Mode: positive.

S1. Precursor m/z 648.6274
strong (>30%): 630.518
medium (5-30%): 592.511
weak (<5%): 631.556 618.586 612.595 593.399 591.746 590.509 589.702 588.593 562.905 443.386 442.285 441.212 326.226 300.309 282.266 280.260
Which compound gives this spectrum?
Best ion formula, uncertain: C42H82NO3+. This scan alone may not settle the call. Some main peaks are unassigned, so the spectrum may be mixed. RT 24.6 min.

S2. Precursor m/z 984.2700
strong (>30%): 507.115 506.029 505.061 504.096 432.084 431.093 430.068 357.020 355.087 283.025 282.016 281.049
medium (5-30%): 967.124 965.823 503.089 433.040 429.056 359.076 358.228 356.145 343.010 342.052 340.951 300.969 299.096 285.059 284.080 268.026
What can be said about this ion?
Reads as siloxane background ion. This scan alone may not settle the call. Estimated probability 0.88. RT 24.6 min.

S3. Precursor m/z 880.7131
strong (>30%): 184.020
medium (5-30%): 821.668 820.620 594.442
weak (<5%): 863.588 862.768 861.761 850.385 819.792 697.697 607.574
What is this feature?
Best ion formula, uncertain: C52H99NO7P+. This scan alone may not settle the call. Some main peaks are unassigned, so the spectrum may be mixed. RT 24.8 min.

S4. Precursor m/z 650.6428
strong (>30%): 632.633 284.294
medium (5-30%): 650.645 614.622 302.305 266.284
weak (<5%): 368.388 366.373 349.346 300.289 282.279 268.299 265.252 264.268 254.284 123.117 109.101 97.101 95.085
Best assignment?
A weak lead: Cer 42:1;O2, C42H83NO3, [M+H]+. Estimated probability 0.67. RT 24.7 min.
Fragment ions: 650.645 C42H84NO3+ (precursor); 632.633 C42H82NO2+ (loss of H2O); 614.622 C42H80NO+ (loss of 2 H2O); 302.305 C18H40NO2+; 300.289 C18H38NO2+; 284.294 C18H38NO+; 266.284 C18H36N+

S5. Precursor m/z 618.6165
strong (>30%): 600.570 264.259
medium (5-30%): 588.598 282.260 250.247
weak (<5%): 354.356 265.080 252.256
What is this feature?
Best ion formula, uncertain: C41H80NO2+. Some main peaks are unassigned, so the spectrum may be mixed. RT 24.9 min.

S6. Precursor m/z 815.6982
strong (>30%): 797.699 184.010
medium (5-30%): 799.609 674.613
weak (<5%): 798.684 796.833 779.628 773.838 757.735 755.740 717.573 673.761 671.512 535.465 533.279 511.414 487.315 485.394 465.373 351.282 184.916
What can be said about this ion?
Best ion formula, uncertain: C47H96N2O6P+. RT 24.8 min.

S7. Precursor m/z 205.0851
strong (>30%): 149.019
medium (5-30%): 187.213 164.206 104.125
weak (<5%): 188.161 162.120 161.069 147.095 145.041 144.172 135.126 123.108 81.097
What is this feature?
Best ion formula, uncertain: C12H13O3+. This scan alone may not settle the call. Some main peaks are unassigned, so the spectrum may be mixed. RT 24.6 min.

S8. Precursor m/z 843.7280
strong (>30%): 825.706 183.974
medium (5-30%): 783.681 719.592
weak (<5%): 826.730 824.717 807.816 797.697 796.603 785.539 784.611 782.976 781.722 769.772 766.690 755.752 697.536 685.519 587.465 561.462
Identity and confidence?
Best ion formula, uncertain: C49H100N2O6P+. This scan alone may not settle the call. RT 24.9 min.

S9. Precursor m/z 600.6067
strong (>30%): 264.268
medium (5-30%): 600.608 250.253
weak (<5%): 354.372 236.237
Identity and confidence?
Best ion formula, uncertain: C41H78NO+. This ion alone may not settle the call. Estimated probability 0.79. RT 24.9 min.
Fragment ions: 600.608 C41H78NO+ (precursor); 264.268 C18H34N+; 250.253 C17H32N+; 236.237 C16H30N+

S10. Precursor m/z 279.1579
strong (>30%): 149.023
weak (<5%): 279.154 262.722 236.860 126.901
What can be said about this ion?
C16H23O4+; most likely C16H22O4 as [M+H]+. No structure assigned. Estimated probability 0.79. RT 24.6 min.
Fragment ions: 149.023 C8H5O3+ (loss of C8H18O)
Possible structures for C16H22O4 [M+H]+ (probability): Dibutyl phthalate, CCCCOC(=O)c1ccccc1C(=O)OCCCC (0.27); Diisobutyl phthalate, CC(C)COC(=O)c1ccccc1C(=O)OCC(C)C (0.06); Octyl hydrogen phthalate, CCCCCCCCOC(=O)c1ccccc1C(=O)O (0.06); not listed (0.61)

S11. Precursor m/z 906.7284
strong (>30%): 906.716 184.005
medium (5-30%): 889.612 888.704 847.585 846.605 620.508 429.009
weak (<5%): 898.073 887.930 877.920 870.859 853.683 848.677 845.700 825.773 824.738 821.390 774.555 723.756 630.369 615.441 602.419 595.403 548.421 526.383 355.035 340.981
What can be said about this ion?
Best ion formula, uncertain: C54H101NO7P+. This scan alone may not settle the call. RT 24.7 min.

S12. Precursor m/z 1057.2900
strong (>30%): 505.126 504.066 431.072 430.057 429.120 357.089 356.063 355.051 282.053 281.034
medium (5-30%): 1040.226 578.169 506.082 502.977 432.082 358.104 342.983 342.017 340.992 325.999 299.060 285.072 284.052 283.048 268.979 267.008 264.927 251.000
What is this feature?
Reads as siloxane background ion. This scan alone may not settle the call. Estimated probability 0.93. RT 25.0 min.

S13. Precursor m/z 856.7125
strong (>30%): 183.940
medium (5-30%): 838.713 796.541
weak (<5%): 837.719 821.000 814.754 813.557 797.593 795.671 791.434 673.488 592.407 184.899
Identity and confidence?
Best ion formula, uncertain: C50H99NO7P+. This scan alone may not settle the call. Some main peaks are unassigned, so the spectrum may be mixed. RT 24.7 min.

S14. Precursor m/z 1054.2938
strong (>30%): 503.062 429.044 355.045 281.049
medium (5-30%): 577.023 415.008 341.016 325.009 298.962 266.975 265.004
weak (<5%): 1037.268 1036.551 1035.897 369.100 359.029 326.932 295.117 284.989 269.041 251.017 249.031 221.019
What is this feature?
Reads as siloxane background ion. This scan alone may not settle the call. Estimated probability 0.93. RT 25.0 min.

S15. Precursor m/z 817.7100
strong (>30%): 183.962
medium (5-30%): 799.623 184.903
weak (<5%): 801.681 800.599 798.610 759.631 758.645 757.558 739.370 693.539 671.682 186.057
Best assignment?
Best ion formula, uncertain: C47H98N2O6P+. This scan alone may not settle the call. Some main peaks are unassigned, so the spectrum may be mixed. RT 24.6 min.

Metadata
Organism or sample type: Homo sapiens
Acquired on: LTQ Velos ETD
This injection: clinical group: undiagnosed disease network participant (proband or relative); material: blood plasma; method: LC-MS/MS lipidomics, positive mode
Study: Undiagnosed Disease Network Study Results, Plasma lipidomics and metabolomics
